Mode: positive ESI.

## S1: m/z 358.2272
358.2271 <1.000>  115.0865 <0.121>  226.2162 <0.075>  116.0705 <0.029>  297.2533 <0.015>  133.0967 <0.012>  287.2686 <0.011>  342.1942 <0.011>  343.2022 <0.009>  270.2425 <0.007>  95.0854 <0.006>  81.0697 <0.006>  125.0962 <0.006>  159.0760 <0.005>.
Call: By mass alone: 133.0967 C5H13N2O2+, 116.0705 C5H10NO2+, 115.0865 C5H11N2O+, 95.0854 C7H11+, 81.0697 C6H9+. Formula: undetermined. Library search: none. Retention 332 s.

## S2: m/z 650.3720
227.1275 <1.000> [C12H19O4+]  189.1120 <0.621> [C9H17O4+]  125.0959 <0.422> [C8H13O+]  445.2430 <0.383> [C22H37O9+]  427.2320 <0.291> [C22H35O8+]  89.0596 <0.277> [C4H9O2+]  415.2321 <0.252> [C21H35O8+]  97.1011 <0.244> [C7H13+]  397.2213 <0.221> [C21H33O7+]  399.2377 <0.189> [C21H35O7+]  569.3314 <0.182> [C30H49O10+ loss of CH7NO3]  173.1171 <0.181> [C9H17O3+]  245.1381 <0.158> [C12H21O5+]  109.1011 <0.138> [C8H13+].
Call: Ion formula probably C31H56NO13+. Retention 333 s.

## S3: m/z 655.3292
655.3258 <1.000> [C31H52NaO13+ (precursor)]  89.0596 <0.667> [C4H9O2+]  59.0494 <0.293> [C3H7O+]  133.0858 <0.264> [C6H13O3+]  87.0440 <0.144> [C4H7O2+]  103.0753 <0.122> [C5H11O2+]  211.0939 <0.121> [C9H16NaO4+]  467.2236 <0.119> [C22H36NaO9+]  177.1120 <0.098> [C8H17O4+]  131.0701 <0.089> [C6H11O3+]  227.1269 <0.089> [C12H19O4+]  437.2123 <0.085>  189.1118 <0.085> [C9H17O4+]  125.0959 <0.078> [C8H13O+].
Call: Ion formula probably C31H52NaO13+. Retention 334 s.

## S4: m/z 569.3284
569.3296 <1.000> [C28H50NaO10+ (precursor)]  409.2193 <0.157> [C20H34NaO7+]  381.2245 <0.130> [C19H34NaO6+]  89.0596 <0.100> [C4H9O2+]  125.0960 <0.090> [C8H13O+]  97.1011 <0.072> [C7H13+]  227.1276 <0.060> [C12H19O4+]  211.0939 <0.059> [C9H16NaO4+]  189.1120 <0.055> [C9H17O4+]  59.0494 <0.053> [C3H7O+]  183.0991 <0.048> [C8H16NaO3+]  133.0858 <0.041> [C6H13O3+]  55.0545 <0.031> [C4H7+]  83.0855 <0.030> [C6H11+].
Call: Ion formula probably C28H50NaO10+. Retention 335 s.

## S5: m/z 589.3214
227.1275 <1.000> [C12H19O4+]  189.1120 <0.594> [C9H17O4+]  125.0960 <0.556> [C8H13O+]  401.2164 <0.517> [C20H33O8+]  213.1118 <0.459> [C11H17O4+]  383.2057 <0.421> [C20H31O7+]  97.1011 <0.339> [C7H13+]  83.0854 <0.297> [C6H11+]  175.0963 <0.272> [C8H15O4+]  415.2321 <0.260> [C21H35O8+]  397.2215 <0.233> [C21H33O7+]  553.3004 <0.229> [C29H45O10+ loss of 2 H2O]  571.3105 <0.197> [C29H47O11+ loss of H2O]  153.0908 <0.190> [C9H13O2+].
Call: Ion formula probably C29H49O12+. Retention 336 s.

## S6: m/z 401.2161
83.0854 <1.000> [C6H11+]  401.2167 <0.975> [C20H33O8+ (precursor)]  125.0960 <0.724> [C8H13O+]  175.0963 <0.649> [C8H15O4+]  189.1120 <0.603> [C9H17O4+]  97.1011 <0.573> [C7H13+]  111.0803 <0.484> [C7H11O+]  227.1275 <0.324> [C12H19O4+]  55.0545 <0.287> [C4H7+]  213.1119 <0.269> [C11H17O4+]  157.0859 <0.180> [C8H13O3+]  69.0699 <0.160> [C5H9+]  107.0855 <0.155> [C8H11+]  383.2059 <0.120> [C20H31O7+ loss of H2O].
Call: Ion formula probably C20H33O8+. Confidence 0.70. Retention 336 s.

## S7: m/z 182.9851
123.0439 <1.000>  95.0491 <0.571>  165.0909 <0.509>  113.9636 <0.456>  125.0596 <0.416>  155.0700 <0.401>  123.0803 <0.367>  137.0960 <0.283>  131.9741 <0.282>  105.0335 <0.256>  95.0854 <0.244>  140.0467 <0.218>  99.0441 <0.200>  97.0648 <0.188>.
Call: Reads as iron adduct ion (FeC5H7N2O2+). This scan alone may not settle the call. Confidence 0.92. Retention 337 s.

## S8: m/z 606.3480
227.1275 <1.000> [C12H19O4+]  401.2165 <0.577> [C20H33O8+]  189.1120 <0.509> [C9H17O4+]  213.1119 <0.442> [C11H17O4+]  125.0960 <0.427> [C8H13O+]  383.2060 <0.405> [C20H31O7+]  415.2322 <0.290> [C21H35O8+]  553.3006 <0.276> [C29H45O10+ loss of 2 H2O + NH3]  175.0964 <0.248> [C8H15O4+]  397.2217 <0.248> [C21H33O7+]  571.3101 <0.244> [C29H47O11+ loss of H2O + NH3]  97.1011 <0.243> [C7H13+]  83.0854 <0.228> [C6H11+]  111.0804 <0.145> [C7H11O+].
Call: Ion formula probably C29H52NO12+. Retention 337 s.

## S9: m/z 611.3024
611.3020 <1.000> [C29H48NaO12+ (precursor)]  423.1976 <0.197> [C20H32NaO8+]  211.0939 <0.158> [C9H16NaO4+]  437.2141 <0.109> [C21H34NaO8+]  227.1275 <0.082> [C12H19O4+]  197.0783 <0.079> [C8H14NaO4+]  125.0960 <0.048> [C8H13O+]  89.0596 <0.044> [C4H9O2+]  189.1120 <0.039> [C9H17O4+]  213.1118 <0.038> [C11H17O4+]  97.1012 <0.029> [C7H13+]  83.0854 <0.028> [C6H11+]  424.2013 <0.025>  59.0494 <0.023> [C3H7O+].
Call: Ion formula probably C29H48NaO12+. Retention 337 s.

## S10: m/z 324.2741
195.1226 <1.000> [C8H19O5+]  89.0596 <0.902> [C4H9O2+]  133.0858 <0.483> [C6H13O3+]  307.2475 <0.351> [C16H35O5+ loss of NH3]  71.0855 <0.312> [C5H11+]  57.0701 <0.188> [C4H9+]  177.1120 <0.115> [C8H17O4+]  107.0702 <0.096> [C4H11O3+]  151.0962 <0.091> [C6H15O4+]  156.9895 <0.086>  95.0855 <0.085> [C7H11+]  81.0699 <0.061> [C6H9+]  107.0854 <0.059> [C8H11+]  128.0708 <0.055>.
Call: Tentatively CCCCCCCCOCCOCCOCCOCCO (C16H34O5, [M+NH4]+). Class: Organooxygen compounds. Confidence 0.65. Retention 338 s.
Chance of each structure for C16H34O5 [M+NH4]+: CCCCCCCCOCCOCCOCCOCCO: 0.65; other: 0.35

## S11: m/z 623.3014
623.2997 <1.000> [C30H48NaO12+ (precursor)]  209.0783 <0.308> [C9H14NaO4+]  435.1976 <0.174> [C21H32NaO8+]  437.2141 <0.151> [C21H34NaO8+]  211.0939 <0.112> [C9H16NaO4+]  227.1275 <0.110> [C12H19O4+]  89.0596 <0.092> [C4H9O2+]  125.0960 <0.069> [C8H13O+]  189.1119 <0.062> [C9H17O4+]  133.0859 <0.045> [C6H13O3+]  97.1011 <0.043> [C7H13+]  123.0804 <0.031> [C8H11O+]  59.0487 <0.025> [C3H7O+]  87.0440 <0.024> [C4H7O2+].
Call: Ion formula probably C30H48NaO12+. Confidence 0.58. Retention 339 s.

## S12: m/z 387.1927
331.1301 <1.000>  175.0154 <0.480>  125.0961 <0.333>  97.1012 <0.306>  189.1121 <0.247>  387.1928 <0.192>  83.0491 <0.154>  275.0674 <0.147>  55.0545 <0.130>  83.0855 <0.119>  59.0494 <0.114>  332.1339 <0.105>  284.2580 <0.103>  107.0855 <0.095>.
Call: Ion formula probably C21H27N2O5+. This scan alone may not settle the call. Retention 340 s.

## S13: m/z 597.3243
597.3240 <1.000> [C29H50NaO11+ (precursor)]  409.2191 <0.218> [C20H34NaO7+]  211.0939 <0.119> [C9H16NaO4+]  437.2141 <0.086> [C21H34NaO8+]  227.1275 <0.080> [C12H19O4+]  125.0960 <0.069> [C8H13O+]  183.0990 <0.049> [C8H16NaO3+]  97.1011 <0.049> [C7H13+]  189.1121 <0.045> [C9H17O4+]  59.0494 <0.031> [C3H7O+]  89.0596 <0.031> [C4H9O2+]  410.2222 <0.028>  115.0752 <0.027> [C6H11O2+]  387.2375 <0.021> [C20H35O7+].
Call: Ion formula probably C29H50NaO11+. Retention 342 s.

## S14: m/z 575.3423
189.1121 <1.000> [C9H17O4+]  125.0960 <0.913> [C8H13O+]  227.1276 <0.828> [C12H19O4+]  97.1012 <0.531> [C7H13+]  387.2375 <0.516> [C20H35O7+]  369.2268 <0.423> [C20H33O6+]  415.2324 <0.273> [C21H35O8+]  539.3215 <0.241> [C29H47O9+ loss of 2 H2O]  245.1381 <0.217> [C12H21O5+]  557.3315 <0.174> [C29H49O10+ loss of H2O]  83.0855 <0.169> [C6H11+]  107.0855 <0.163> [C8H11+]  171.1014 <0.155> [C9H15O3+]  153.0909 <0.143> [C9H13O2+].
Call: Ion formula probably C29H51O11+. Retention 342 s.

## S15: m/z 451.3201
268.2633 <1.000> [C17H34NO+]  269.2666 <0.118>  451.3196 <0.105> [C22H47N2O5S+ (precursor)]  95.0854 <0.012>  89.0597 <0.011>.
Call: C22H47N2O5S+; most likely C22H46N2O5S as [M+H]+. No structure assigned. Confidence 0.79. Retention 343 s.
Chance of each structure for C22H46N2O5S [M+H]+: CCCCCCCCCCCCCC(=O)NCCC[N+](C)(C)CC(O)CS(=O)(=O)[O-]: 0.49; other: 0.51

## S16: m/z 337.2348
337.2343 <1.000> [C18H34NaO4+ (precursor)]  81.0698 <0.058> [C6H9+]  95.0853 <0.050> [C7H11+]  59.0494 <0.049> [C3H7O+]  319.2259 <0.041>  107.0852 <0.039> [C8H11+]  109.1010 <0.037> [C8H13+]  93.0696 <0.036> [C7H9+]  121.1008 <0.030> [C9H13+]  99.0802 <0.030> [C6H11O+]  319.1897 <0.029>  85.0646 <0.028> [C5H9O+]  57.0700 <0.027> [C4H9+]  123.0800 <0.027> [C8H11O+].
Call: C18H34NaO4+; most likely C18H34O4 as [M+Na]+. No structure assigned. This scan alone may not settle the call. Confidence 0.87. Retention 346 s.

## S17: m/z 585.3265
189.1119 <1.000> [C9H17O4+]  125.0959 <0.962> [C8H13O+]  227.1274 <0.708> [C12H19O4+]  97.1011 <0.685> [C7H13+]  397.2215 <0.575> [C21H33O7+]  153.0908 <0.413> [C9H13O2+]  585.3259 <0.281> [C30H49O11+ (precursor)]  83.0854 <0.199> [C6H11+]  107.0854 <0.189> [C8H11+]  245.1380 <0.185> [C12H21O5+]  567.3154 <0.176> [C30H47O10+ loss of H2O]  171.1012 <0.170> [C9H15O3+]  379.2109 <0.168> [C21H31O6+]  55.0545 <0.151> [C4H7+].
Call: Ion formula probably C30H49O11+. Retention 347 s.

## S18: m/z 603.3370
227.1275 <1.000> [C12H19O4+]  189.1120 <0.657> [C9H17O4+]  125.0960 <0.618> [C8H13O+]  415.2321 <0.590> [C21H35O8+]  397.2216 <0.522> [C21H33O7+]  97.1011 <0.354> [C7H13+]  153.0908 <0.226> [C9H13O2+]  567.3159 <0.177> [C30H47O10+ loss of 2 H2O]  585.3261 <0.143> [C30H49O11+ loss of H2O]  171.1013 <0.139> [C9H15O3+]  379.2108 <0.123> [C21H31O6+]  245.1381 <0.120> [C12H21O5+]  83.0854 <0.112> [C6H11+]  107.0854 <0.102> [C8H11+].
Call: Ion formula probably C30H51O12+. Retention 348 s.

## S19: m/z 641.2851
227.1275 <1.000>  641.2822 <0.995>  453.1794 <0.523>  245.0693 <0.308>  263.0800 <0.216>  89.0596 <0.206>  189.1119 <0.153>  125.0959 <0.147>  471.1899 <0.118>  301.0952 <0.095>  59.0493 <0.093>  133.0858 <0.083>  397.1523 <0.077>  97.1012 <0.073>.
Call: By mass alone: 133.0858 C6H13O3+, 125.0959 C8H13O+, 97.1012 C7H13+, 89.0596 C4H9O2+, 59.0493 C3H7O+. Formula: undetermined. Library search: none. Retention 348 s.

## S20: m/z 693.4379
693.4389 <1.000> [C33H66NaO13+ (precursor)]  621.4173 <0.499> [C30H62NaO11+ loss of C3H4O2]  622.4205 <0.104>  89.0571 <0.050>  133.0826 <0.029>  89.0633 <0.025>  59.0509 <0.018>  87.0415 <0.013>  59.0475 <0.013>  103.0361 <0.012>  177.1082 <0.011>  563.3773 <0.011>  331.2083 <0.010>  117.0514 <0.010>.
Call: C33H66NaO13+; most likely C33H66O13 as [M+Na]+. No structure assigned. This ion alone may not settle the call. Confidence 0.89. Retention 348 s.

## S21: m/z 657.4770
59.0494 <1.000> [C3H7O+]  117.0909 <0.405> [C6H13O2+]  227.1275 <0.136> [C12H19O4+]  175.1327 <0.134> [C9H19O3+]  89.0596 <0.106> [C4H9O2+ from *COC(C)CO]  261.0418 <0.106>  57.0338 <0.081> [C3H5O+]  469.1519 <0.066>  115.0753 <0.047> [C6H11O2+]  133.0858 <0.046> [C6H13O3+]  87.0440 <0.036>  233.1744 <0.029>  99.0803 <0.027>  413.1252 <0.025>.
Call: [M+H]+ of C33H68O12, probably PPG (11), CC(O)COC(C)COC(C)COC(C)COC(C)COC(C)COC(C)COC(C)COC(C)COC(C)COC(C)CO. Class: Organooxygen compounds. Confidence 0.72. Retention 349 s.
Chance of each structure for C33H68O12 [M+H]+: PPG (11), CC(O)COC(C)COC(C)COC(C)COC(C)COC(C)COC(C)COC(C)COC(C)COC(C)COC(C)CO: 0.72; other: 0.28

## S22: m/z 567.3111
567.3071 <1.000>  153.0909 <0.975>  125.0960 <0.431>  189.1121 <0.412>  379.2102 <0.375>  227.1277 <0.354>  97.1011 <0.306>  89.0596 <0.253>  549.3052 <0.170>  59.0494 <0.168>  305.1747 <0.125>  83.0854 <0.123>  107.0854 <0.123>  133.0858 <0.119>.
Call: By mass alone: 133.0858 C6H13O3+, 125.0960 C8H13O+, 107.0854 C8H11+, 97.1011 C7H13+, 89.0596 C4H9O2+, 83.0854 C6H11+, 59.0494 C3H7O+. Formula: undetermined. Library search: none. Retention 349 s.

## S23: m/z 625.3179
625.3179 <1.000> [C30H50NaO12+ (precursor)]  437.2140 <0.226> [C21H34NaO8+]  211.0939 <0.191> [C9H16NaO4+]  227.1275 <0.085> [C12H19O4+]  125.0960 <0.057> [C8H13O+]  189.1120 <0.046> [C9H17O4+]  97.1012 <0.032> [C7H13+]  438.2165 <0.027>  89.0596 <0.027> [C4H9O2+]  451.2296 <0.026> [C22H36NaO8+]  409.1827 <0.024> [C19H30NaO8+]  197.0784 <0.019> [C8H14NaO4+]  465.2446 <0.019> [C23H38NaO8+]  83.0855 <0.016> [C6H11+].
Call: Ion formula probably C30H50NaO12+. Retention 350 s.

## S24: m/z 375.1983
375.1982 <1.000> [C22H31O3S+ (precursor)]  358.1955 <0.232> [C22H30O2S+•]  211.0784 <0.084> [C11H15O2S+]  319.1359 <0.043> [C18H23O3S+ loss of C4H8]  343.1722 <0.042> [C21H27O2S+ loss of CH4O]  57.0701 <0.038> [C4H9+]  359.1991 <0.034>  155.0159 <0.020> [C7H7O2S+]  302.1333 <0.011>  127.0212 <0.007>  212.0823 <0.006>  344.1753 <0.005>  320.1389 <0.005>.
Call: C22H31O3S+; most likely C22H30O3S as [M+H]+. No structure assigned. Class: Benzene and substituted derivatives. Confidence 0.76. Retention 350 s.
Chance of each structure for C22H30O3S [M+H]+: Cc1cc(O)c(C(C)(C)C)cc1S(=O)c1cc(C(C)(C)C)c(O)cc1C: 0.36; Cc1cc(S(=O)c2cc(C)c(O)c(C(C)(C)C)c2)cc(C(C)(C)C)c1O: 0.18; other: 0.46

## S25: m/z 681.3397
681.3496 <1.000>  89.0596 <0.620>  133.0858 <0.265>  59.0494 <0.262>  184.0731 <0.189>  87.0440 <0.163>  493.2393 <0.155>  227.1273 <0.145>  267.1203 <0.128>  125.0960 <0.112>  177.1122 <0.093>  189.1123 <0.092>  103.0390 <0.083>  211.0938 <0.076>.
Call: By mass alone: 133.0858 C6H13O3+, 125.0960 C8H13O+, 103.0390 C4H7O3+, 89.0596 C4H9O2+, 87.0440 C4H7O2+, 59.0494 C3H7O+. Candidate ion formulas, none certain: C40H50NaO8+, score 0.11. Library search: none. Retention 351 s.

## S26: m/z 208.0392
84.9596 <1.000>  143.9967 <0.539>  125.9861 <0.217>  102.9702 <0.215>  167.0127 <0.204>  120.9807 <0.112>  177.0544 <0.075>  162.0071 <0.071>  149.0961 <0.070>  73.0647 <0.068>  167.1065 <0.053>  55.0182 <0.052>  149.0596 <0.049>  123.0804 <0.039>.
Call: Reads as inorganic or metal-containing ion. Confidence 0.80. Retention 353 s.

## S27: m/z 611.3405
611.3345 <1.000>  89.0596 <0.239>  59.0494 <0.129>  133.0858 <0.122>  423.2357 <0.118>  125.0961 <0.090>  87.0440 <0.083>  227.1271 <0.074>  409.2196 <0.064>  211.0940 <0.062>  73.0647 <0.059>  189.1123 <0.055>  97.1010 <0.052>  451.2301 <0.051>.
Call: By mass alone: 133.0858 C6H13O3+, 125.0961 C8H13O+, 97.1010 C7H13+, 89.0596 C4H9O2+, 87.0440 C4H7O2+, 73.0647 C4H9O+, 59.0494 C3H7O+. Formula: undetermined. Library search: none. Retention 354 s.

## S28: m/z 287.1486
113.0596 <1.000> [C6H9O2+]  98.9841 <0.144>  62.9998 <0.113>  124.9997 <0.103>  160.9764 <0.082>  224.9657 <0.077>  69.0335 <0.067> [C4H5O+]  64.9967 <0.063>  97.0649 <0.048> [C6H9O+]  222.9685 <0.044>  162.9732 <0.040>  226.2164 <0.040>  155.1429 <0.037>  227.1430 <0.036>.
Call: Tentatively C=C(C)C(=O)OCCOCCOCCOC(=O)C(=C)C (C14H22O6, [M+H]+). Class: Carboxylic acids and derivatives. Confidence 0.68. Retention 354 s.
Chance of each structure for C14H22O6 [M+H]+: C=C(C)C(=O)OCCOCCOCCOC(=O)C(=C)C: 0.68; other: 0.32

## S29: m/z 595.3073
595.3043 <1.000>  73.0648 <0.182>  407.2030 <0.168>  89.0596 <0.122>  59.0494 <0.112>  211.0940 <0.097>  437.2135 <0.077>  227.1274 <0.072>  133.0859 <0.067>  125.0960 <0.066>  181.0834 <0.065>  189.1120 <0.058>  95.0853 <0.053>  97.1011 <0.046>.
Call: By mass alone: 133.0859 C6H13O3+, 125.0960 C8H13O+, 97.1011 C7H13+, 95.0853 C7H11+, 89.0596 C4H9O2+, 73.0648 C4H9O+, 59.0494 C3H7O+. Candidate ion formulas, none certain: C29H48NaO11+, score 0.21. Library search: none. Retention 355 s.

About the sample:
Source given for the study: built environment
Mass spectrometer: Q Exactive
Sample metadata: extract: 50% ethanol; method: C18 positive ESI Q Exactive Plus; surface location: couch_Rarmrest; setting: research building; material: leather surface swab
Dataset: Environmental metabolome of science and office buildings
